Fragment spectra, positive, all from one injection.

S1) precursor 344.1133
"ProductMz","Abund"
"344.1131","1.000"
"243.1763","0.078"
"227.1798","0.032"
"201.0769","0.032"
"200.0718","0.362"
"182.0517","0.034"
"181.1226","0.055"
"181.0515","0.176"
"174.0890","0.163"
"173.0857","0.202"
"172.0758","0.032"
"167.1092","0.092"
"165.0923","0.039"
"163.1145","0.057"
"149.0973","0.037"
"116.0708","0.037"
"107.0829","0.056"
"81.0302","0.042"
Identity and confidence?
Low-mass fragments fit 116.0708 C5H10NO2+. No formula scored well. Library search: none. It comes off at 1.7 min.

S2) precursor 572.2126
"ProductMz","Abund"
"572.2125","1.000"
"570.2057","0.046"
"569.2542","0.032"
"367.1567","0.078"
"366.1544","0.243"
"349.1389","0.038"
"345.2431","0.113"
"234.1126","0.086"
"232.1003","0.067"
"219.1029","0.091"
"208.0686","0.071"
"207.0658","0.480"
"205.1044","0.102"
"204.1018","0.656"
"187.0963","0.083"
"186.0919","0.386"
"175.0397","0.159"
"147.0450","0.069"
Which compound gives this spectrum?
Tentative composition C29H34NO11+. A better scan would help confirm this. Estimated probability 0.69. It comes off at 2.6 min.
Assigned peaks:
  m/z 147.0450 C9H7O2+
  m/z 175.0397 C10H7O3+
  m/z 186.0919 C12H12NO+
  m/z 204.1018 C12H14NO2+
  m/z 207.0658 C11H11O4+
  m/z 234.1126 C13H16NO3+
  m/z 366.1544 C18H24NO7+

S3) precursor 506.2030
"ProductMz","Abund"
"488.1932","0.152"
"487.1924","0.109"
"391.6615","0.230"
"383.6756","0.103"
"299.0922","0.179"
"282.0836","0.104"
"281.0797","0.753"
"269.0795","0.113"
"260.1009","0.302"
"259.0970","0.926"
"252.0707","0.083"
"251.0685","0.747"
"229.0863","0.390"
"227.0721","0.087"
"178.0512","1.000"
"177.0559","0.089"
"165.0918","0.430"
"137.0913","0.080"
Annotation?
Tentative composition C25H32NO10+. This spectrum alone may not be enough to confirm it. It comes off at 3.9 min.

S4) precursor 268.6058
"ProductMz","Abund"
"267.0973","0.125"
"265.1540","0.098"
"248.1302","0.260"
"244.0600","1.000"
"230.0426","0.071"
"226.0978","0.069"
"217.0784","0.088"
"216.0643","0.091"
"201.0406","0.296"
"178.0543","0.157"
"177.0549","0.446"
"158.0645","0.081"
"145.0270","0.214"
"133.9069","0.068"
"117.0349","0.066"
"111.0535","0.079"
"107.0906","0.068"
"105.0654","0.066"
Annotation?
No formula scored well. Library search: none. It comes off at 3.9 min.

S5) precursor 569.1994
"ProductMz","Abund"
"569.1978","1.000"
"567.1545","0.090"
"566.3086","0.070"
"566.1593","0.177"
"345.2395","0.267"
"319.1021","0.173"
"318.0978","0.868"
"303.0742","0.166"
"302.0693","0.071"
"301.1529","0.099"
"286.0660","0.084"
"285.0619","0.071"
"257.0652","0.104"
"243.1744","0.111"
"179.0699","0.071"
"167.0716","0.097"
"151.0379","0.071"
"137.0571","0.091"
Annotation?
The ion is C28H34NaO11+. Another ion of the same compound would help confirm this. It comes off at 4.0 min.

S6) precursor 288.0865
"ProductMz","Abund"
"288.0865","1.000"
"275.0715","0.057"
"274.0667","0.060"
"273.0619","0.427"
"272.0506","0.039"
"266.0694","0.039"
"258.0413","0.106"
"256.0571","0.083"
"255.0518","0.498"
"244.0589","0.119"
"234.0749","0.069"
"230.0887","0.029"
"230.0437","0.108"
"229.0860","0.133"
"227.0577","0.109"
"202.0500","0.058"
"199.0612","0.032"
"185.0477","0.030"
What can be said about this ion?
The ion is C15H14NO5+. A better scan would help confirm this. It comes off at 4.7 min.

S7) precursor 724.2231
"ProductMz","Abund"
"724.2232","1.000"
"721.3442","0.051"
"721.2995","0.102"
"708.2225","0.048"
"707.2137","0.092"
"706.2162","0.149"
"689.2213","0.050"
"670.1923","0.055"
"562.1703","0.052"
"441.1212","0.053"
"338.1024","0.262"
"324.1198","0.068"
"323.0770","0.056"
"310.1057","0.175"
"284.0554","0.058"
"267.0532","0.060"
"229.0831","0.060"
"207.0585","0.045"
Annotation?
Mass differences fit 3 H2O to 670.1923, C6H10O5 to 562.1703. No formula scored well. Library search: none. It comes off at 5.8 min.

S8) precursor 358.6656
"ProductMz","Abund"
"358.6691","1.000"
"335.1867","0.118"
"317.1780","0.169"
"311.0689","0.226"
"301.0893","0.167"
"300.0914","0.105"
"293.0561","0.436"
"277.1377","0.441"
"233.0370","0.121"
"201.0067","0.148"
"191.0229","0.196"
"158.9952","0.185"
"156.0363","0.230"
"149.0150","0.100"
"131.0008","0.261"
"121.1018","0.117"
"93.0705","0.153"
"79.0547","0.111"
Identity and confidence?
Low-mass fragments fit 121.1018 C9H13+, 93.0705 C7H9+, 79.0547 C6H7+. No formula scored well. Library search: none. It comes off at 6.3 min.

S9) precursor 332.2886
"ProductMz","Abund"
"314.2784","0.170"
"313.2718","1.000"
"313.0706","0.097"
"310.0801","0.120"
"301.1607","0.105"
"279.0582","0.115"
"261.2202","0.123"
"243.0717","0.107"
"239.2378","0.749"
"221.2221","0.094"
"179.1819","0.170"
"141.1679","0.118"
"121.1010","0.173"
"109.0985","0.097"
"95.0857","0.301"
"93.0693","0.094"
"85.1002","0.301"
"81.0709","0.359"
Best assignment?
Mass differences fit H2O to 314.2784. Low-mass fragments fit 121.1010 C9H13+, 95.0857 C7H11+, 93.0693 C7H9+. No formula scored well. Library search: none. It comes off at 7.6 min.

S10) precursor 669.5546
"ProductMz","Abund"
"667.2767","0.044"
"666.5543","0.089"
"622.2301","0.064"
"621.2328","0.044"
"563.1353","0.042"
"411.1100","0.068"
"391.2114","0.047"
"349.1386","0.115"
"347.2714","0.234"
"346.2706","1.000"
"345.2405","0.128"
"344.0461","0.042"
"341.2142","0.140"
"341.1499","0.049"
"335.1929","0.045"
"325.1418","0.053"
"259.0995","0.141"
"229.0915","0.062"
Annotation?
Tentative composition C40H74N2NaO4+. Another ion of the same compound would help confirm this. Estimated probability 0.71. It comes off at 8.2 min.
Assigned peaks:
  m/z 335.1929 C16H28N2NaO4+
  m/z 345.2405 C20H34NaO3+
  m/z 346.2706 C20H37NNaO2+

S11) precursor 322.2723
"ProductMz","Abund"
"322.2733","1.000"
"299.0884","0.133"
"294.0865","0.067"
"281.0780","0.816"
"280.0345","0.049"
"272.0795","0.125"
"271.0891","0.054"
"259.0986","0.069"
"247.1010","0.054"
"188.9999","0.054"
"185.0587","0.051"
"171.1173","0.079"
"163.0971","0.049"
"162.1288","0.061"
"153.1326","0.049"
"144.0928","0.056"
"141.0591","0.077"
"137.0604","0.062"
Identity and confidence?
Tentative composition C18H37NNaO2+. Another ion of the same compound would help confirm this. It comes off at 8.6 min.

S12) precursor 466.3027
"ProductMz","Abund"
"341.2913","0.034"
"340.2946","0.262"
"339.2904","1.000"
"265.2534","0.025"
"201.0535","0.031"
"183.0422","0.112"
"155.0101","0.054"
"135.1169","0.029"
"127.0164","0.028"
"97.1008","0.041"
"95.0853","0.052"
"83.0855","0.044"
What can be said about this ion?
Tentative composition C23H46O7P+. The selected precursor is its M+1 isotope peak. Estimated probability 0.50. It comes off at 8.9 min.

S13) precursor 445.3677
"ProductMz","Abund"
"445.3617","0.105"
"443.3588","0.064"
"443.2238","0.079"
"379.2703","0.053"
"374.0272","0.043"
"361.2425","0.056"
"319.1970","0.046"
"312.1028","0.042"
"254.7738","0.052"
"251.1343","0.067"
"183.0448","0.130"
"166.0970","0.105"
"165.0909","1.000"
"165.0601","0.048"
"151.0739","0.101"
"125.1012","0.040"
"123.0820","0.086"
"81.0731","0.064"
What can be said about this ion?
Likely formula C29H48O3 ([M+H]+, ion C29H49O3+). Class: Prenol lipids. Estimated probability 0.71. It comes off at 9.4 min.
Assigned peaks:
  m/z 165.0909 C10H13O2+

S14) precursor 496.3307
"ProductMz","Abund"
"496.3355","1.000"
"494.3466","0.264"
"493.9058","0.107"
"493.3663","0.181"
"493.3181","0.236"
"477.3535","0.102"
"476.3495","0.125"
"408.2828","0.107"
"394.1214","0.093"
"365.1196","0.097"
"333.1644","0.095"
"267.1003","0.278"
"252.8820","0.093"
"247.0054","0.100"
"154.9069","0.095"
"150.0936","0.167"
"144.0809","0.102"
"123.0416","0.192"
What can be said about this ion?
Low-mass fragments fit 144.0809 C10H10N+. No formula scored well. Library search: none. It comes off at 10.2 min.

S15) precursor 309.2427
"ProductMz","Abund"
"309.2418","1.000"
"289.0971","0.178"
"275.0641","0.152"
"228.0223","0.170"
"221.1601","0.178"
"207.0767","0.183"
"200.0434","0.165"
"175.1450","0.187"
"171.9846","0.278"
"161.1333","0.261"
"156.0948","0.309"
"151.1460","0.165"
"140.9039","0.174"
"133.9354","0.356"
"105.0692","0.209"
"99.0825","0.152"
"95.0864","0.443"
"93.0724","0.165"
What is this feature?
Tentative composition C19H33O3+. Some main peaks are unassigned, so the spectrum may be mixed. It comes off at 10.7 min.

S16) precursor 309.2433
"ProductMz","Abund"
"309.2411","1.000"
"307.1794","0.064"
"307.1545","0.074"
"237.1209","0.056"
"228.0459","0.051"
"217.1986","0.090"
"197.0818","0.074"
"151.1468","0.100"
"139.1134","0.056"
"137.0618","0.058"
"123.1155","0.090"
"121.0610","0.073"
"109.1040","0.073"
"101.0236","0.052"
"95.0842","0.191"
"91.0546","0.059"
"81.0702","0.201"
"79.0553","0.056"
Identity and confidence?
Tentative composition C19H33O3+. Possibly formed in the source. It comes off at 11.7 min.

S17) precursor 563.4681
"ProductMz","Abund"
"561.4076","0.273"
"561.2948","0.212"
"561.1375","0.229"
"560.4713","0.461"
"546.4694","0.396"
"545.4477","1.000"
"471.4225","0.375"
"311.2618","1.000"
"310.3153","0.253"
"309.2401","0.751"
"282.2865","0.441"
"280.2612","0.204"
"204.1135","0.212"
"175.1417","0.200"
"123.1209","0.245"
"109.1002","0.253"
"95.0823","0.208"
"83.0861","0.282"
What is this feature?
Low-mass fragments fit 83.0861 C6H11+. No formula scored well. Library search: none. It comes off at 12.2 min.

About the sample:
Organism: Citrus sinensis
MS platform: maXis 4G
Preparation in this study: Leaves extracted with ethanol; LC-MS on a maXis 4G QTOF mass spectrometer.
Material: leaf
Extract: ethanol
Method: maXis 4G LC-MS
Data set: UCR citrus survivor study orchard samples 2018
